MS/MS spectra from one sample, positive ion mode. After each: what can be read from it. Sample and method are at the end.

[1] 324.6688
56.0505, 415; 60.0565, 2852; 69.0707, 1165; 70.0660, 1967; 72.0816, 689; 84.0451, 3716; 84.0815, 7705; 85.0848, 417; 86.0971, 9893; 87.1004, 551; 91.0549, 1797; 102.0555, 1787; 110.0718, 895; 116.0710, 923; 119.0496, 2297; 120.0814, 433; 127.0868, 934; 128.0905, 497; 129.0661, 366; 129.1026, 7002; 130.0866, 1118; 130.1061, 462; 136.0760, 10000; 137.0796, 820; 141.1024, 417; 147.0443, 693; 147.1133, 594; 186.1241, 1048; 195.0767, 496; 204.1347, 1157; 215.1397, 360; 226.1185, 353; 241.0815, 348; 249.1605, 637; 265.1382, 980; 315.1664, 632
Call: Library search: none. No confident formula. Small ions: 116.0710 C5H10NO2+, 110.0718 C5H8N3+, 102.0555 C4H8NO2+, 91.0549 C7H7+, 86.0971 C5H12N+, 84.0815 C5H10N+, 84.0451 C4H6NO+, 72.0816 C4H10N+, 70.0660 C4H8N+, 69.0707 C5H9+. Retention 395 s.

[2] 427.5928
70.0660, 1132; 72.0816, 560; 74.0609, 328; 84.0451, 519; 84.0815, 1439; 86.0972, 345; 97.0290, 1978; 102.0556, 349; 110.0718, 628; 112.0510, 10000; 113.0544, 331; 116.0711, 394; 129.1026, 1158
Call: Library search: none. No confident formula. Small ions: 112.0510 C4H6N3O+, 110.0718 C5H8N3+, 97.0290 C5H5O2+, 84.0815 C5H10N+, 84.0451 C4H6NO+, 72.0816 C4H10N+, 70.0660 C4H8N+. Retention 396 s.

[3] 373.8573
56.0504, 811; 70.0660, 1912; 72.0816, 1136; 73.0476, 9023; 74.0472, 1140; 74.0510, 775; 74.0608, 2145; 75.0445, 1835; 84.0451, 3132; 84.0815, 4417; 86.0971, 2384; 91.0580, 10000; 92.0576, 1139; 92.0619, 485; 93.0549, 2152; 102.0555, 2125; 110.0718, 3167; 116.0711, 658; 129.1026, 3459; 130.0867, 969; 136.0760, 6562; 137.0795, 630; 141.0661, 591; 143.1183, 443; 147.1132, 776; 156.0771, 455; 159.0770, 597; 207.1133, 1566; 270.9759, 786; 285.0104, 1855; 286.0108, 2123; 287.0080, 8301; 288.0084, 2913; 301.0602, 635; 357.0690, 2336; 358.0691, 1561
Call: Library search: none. No confident formula. Small ions: 159.0770 C6H11N2O3+, 147.1132 C6H15N2O2+, 141.0661 C6H9N2O2+, 116.0711 C5H10NO2+, 110.0718 C5H8N3+, 102.0555 C4H8NO2+, 93.0549 C3H9O3+, 86.0971 C5H12N+, 84.0815 C5H10N+, 84.0451 C4H6NO+, 75.0445 C3H7O2+, 74.0608 C3H8NO+, 72.0816 C4H10N+, 70.0660 C4H8N+, 56.0504 C3H6N+. Retention 399 s.

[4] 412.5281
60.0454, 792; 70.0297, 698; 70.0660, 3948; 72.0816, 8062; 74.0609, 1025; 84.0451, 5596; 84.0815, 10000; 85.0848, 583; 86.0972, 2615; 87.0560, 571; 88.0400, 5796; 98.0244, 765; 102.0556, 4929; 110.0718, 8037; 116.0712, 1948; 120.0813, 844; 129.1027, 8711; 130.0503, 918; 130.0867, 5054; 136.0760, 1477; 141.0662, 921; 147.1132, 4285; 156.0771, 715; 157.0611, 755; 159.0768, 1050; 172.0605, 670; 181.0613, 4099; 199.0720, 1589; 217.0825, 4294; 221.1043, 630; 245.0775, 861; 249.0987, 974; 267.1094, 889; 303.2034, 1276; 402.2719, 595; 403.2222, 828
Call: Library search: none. No confident formula. Small ions: 159.0768 C6H11N2O3+, 157.0611 C6H9N2O3+, 156.0771 C6H10N3O2+, 147.1132 C6H15N2O2+, 141.0662 C6H9N2O2+, 130.0503 C5H8NO3+, 120.0813 C8H10N+, 116.0712 C5H10NO2+, 110.0718 C5H8N3+, 102.0556 C4H8NO2+, 98.0244 C4H4NO2+, 88.0400 C3H6NO2+, 87.0560 C3H7N2O+, 86.0972 C5H12N+, 84.0815 C5H10N+, 84.0451 C4H6NO+, 74.0609 C3H8NO+, 72.0816 C4H10N+, 70.0660 C4H8N+, 70.0297 C3H4NO+, 60.0454 C2H6NO+. Retention 399 s.

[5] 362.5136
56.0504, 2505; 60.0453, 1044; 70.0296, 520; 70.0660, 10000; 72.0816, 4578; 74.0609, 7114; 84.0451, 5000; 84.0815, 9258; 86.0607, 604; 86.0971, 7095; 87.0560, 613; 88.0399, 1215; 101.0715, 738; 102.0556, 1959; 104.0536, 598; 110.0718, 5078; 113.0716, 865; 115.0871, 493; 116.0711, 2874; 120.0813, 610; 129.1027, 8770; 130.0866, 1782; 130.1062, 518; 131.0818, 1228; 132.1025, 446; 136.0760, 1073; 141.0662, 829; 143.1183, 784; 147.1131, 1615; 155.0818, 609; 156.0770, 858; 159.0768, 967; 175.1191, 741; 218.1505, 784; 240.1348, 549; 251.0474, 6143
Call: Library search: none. No confident formula. Small ions: 159.0768 C6H11N2O3+, 156.0770 C6H10N3O2+, 147.1131 C6H15N2O2+, 141.0662 C6H9N2O2+, 131.0818 C5H11N2O2+, 120.0813 C8H10N+, 116.0711 C5H10NO2+, 113.0716 C5H9N2O+, 110.0718 C5H8N3+, 102.0556 C4H8NO2+, 101.0715 C4H9N2O+, 88.0399 C3H6NO2+, 87.0560 C3H7N2O+, 86.0971 C5H12N+, 86.0607 C4H8NO+, 84.0815 C5H10N+, 84.0451 C4H6NO+, 74.0609 C3H8NO+, 72.0816 C4H10N+, 70.0660 C4H8N+, 70.0296 C3H4NO+, 60.0453 C2H6NO+, 56.0504 C3H6N+. Retention 399 s.

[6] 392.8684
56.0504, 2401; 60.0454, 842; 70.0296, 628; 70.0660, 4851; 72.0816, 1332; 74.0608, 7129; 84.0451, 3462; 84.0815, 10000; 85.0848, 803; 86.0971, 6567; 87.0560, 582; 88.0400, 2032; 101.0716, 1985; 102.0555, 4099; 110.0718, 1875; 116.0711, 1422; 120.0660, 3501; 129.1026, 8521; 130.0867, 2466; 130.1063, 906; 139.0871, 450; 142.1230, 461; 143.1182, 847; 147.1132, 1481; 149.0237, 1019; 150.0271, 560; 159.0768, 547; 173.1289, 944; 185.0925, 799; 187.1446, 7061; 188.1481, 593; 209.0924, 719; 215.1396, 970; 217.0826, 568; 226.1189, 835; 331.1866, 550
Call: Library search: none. No confident formula. Small ions: 159.0768 C6H11N2O3+, 147.1132 C6H15N2O2+, 120.0660 C4H10NO3+, 116.0711 C5H10NO2+, 110.0718 C5H8N3+, 102.0555 C4H8NO2+, 101.0716 C4H9N2O+, 88.0400 C3H6NO2+, 87.0560 C3H7N2O+, 86.0971 C5H12N+, 84.0815 C5H10N+, 84.0451 C4H6NO+, 74.0608 C3H8NO+, 72.0816 C4H10N+, 70.0660 C4H8N+, 70.0296 C3H4NO+, 60.0454 C2H6NO+, 56.0504 C3H6N+. Retention 400 s.

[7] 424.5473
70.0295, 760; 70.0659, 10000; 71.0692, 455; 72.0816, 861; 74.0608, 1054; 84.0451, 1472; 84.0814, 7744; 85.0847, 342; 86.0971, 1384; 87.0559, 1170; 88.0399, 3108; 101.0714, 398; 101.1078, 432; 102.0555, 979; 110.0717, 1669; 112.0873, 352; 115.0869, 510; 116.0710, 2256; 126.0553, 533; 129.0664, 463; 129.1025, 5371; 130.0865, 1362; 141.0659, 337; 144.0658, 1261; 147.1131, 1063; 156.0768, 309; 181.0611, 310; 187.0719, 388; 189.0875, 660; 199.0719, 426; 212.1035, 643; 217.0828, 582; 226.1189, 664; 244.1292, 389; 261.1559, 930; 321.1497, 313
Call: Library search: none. No confident formula. Small ions: 147.1131 C6H15N2O2+, 144.0658 C6H10NO3+, 116.0710 C5H10NO2+, 115.0869 C5H11N2O+, 110.0717 C5H8N3+, 102.0555 C4H8NO2+, 88.0399 C3H6NO2+, 87.0559 C3H7N2O+, 86.0971 C5H12N+, 84.0814 C5H10N+, 84.0451 C4H6NO+, 74.0608 C3H8NO+, 72.0816 C4H10N+, 70.0659 C4H8N+, 70.0295 C3H4NO+. Retention 400 s.

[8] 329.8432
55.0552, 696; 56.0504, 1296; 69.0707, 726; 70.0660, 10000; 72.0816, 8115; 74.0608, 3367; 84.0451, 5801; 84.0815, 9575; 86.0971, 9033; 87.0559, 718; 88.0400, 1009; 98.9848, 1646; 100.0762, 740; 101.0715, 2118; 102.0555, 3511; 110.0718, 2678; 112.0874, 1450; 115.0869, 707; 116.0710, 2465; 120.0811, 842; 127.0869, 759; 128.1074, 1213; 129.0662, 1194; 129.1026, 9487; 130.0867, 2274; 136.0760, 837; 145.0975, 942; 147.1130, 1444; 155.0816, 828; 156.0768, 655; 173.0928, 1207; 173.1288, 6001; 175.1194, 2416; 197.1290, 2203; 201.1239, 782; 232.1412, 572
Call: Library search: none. No confident formula. Small ions: 129.0662 C5H9N2O2+, 120.0811 C8H10N+, 116.0710 C5H10NO2+, 115.0869 C5H11N2O+, 112.0874 C5H10N3+, 110.0718 C5H8N3+, 102.0555 C4H8NO2+, 101.0715 C4H9N2O+, 100.0762 C5H10NO+, 88.0400 C3H6NO2+, 87.0559 C3H7N2O+, 86.0971 C5H12N+, 84.0815 C5H10N+, 84.0451 C4H6NO+, 74.0608 C3H8NO+, 72.0816 C4H10N+, 70.0660 C4H8N+, 69.0707 C5H9+, 56.0504 C3H6N+, 55.0552 C4H7+. Retention 403 s.

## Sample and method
Sample origin: Mus musculus
Acquired on: Q-Exactive
Study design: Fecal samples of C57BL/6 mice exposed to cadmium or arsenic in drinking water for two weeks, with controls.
Strain: C57BL/6
Method: nanoLC Q-Exactive positive DDA
Time: 2 weeks exposure
Medium: drinking water
Material: feces
Data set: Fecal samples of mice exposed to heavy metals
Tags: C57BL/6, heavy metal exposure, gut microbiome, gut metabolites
